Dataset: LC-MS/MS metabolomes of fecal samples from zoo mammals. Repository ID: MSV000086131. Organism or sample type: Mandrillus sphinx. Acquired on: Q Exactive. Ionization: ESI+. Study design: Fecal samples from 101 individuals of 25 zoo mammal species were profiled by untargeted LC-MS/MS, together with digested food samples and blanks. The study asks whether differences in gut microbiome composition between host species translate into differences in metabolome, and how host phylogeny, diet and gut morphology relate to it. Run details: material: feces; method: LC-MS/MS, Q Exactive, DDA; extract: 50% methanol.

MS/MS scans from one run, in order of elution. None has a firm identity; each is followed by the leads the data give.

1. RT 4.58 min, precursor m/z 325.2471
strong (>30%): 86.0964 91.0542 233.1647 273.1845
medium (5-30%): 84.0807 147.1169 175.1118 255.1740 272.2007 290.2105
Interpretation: Precursor loses H2O + NH3 to 290.2105. Fragments with one fitting formula: 147.1169 C11H15+, 91.0542 C7H7+, 86.0964 C5H12N+, 84.0807 C5H10N+. Commonly read as 91.0542 (benzyl or tropylium), 86.0964 (leucine or isoleucine immonium), though other structures fit. Ranked ion formulas (unconfirmed): C18H33N2O3+ (score 0.10, explains 67%).

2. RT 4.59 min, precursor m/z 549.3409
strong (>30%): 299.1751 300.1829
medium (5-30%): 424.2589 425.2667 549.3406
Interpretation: Likely formula C32H44N4O4 ([M+H]+, ion C32H45N4O4+). Likely class: Tetrapyrroles and derivatives. A better scan would help confirm this.
Fragment ions: 549.3406 C32H45N4O4+ (precursor) | 425.2667 C25H35N3O3+• | 424.2589 C25H34N3O3+ | 300.1829 C18H24N2O2+• | 299.1751 C18H23N2O2+

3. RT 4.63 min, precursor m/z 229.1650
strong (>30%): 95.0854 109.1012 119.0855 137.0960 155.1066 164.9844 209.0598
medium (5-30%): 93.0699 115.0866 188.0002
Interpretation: The ion is C10H21N4O2+. A better scan would help confirm this.
Structure candidates for C5H10N2O [2M+H]+, most likely first: 15% N-Nitrosopiperidine (NPIP), O=NN1CCCCC1 | 6% 1,3-Dimethyl-2-imidazolidinone, CN1CCN(C)C1=O | 79% not listed
Fragment ions: 115.0866 C5H11N2O+ | 109.1012 C8H13+ | 95.0854 C7H11+ | 93.0699 C7H9+

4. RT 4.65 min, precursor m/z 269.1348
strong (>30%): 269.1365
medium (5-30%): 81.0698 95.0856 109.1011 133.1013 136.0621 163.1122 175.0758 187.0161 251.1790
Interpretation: Fragments with one fitting formula: 136.0621 C5H6N5+, 133.1013 C10H13+, 109.1011 C8H13+, 95.0856 C7H11+, 81.0698 C6H9+. Commonly read as 136.0621 (protonated adenine), though other structures fit.

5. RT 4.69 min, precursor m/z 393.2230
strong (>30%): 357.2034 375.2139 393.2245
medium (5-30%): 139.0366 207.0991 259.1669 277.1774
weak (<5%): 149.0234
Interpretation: A weak lead: FA 20:3;O4, C20H34O6, [M+Na]+.
Fragment ions: 393.2245 C20H34NaO6+ (precursor) | 375.2139 C20H32NaO5+ | 277.1774 C15H26NaO3+ | 259.1669 C15H24NaO2+ | 207.0991 C10H16NaO3+ | 149.0234 C8H5O3+ | 139.0366 C5H8NaO3+

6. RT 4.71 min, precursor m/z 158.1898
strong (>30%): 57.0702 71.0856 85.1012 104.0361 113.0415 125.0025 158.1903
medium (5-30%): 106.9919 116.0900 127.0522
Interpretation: The ion is C10H24N+.

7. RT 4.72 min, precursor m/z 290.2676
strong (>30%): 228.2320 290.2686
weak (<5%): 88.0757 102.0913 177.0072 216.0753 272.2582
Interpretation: [M+H]+ of C16H35NO3; probably 2-[decyl-[2-(2-hydroxyethoxy)ethyl]amino]ethanol, CCCCCCCCCCN(CCO)CCOCCO or a near isomer. Likely class: Organonitrogen compounds.
Structure candidates for C16H35NO3 [M+H]+, most likely first: 75% 2-[decyl-[2-(2-hydroxyethoxy)ethyl]amino]ethanol, CCCCCCCCCCN(CCO)CCOCCO | 25% not listed
Fragment ions: 290.2686 C16H36NO3+ (precursor) | 272.2582 C16H34NO2+ | 228.2320 C14H30NO+ | 102.0913 C5H12NO+ | 88.0757 C4H10NO+

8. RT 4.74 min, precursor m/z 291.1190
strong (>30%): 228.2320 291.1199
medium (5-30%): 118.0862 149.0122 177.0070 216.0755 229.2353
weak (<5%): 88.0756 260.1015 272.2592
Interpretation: Ion formula probably C14H20NaO5+.
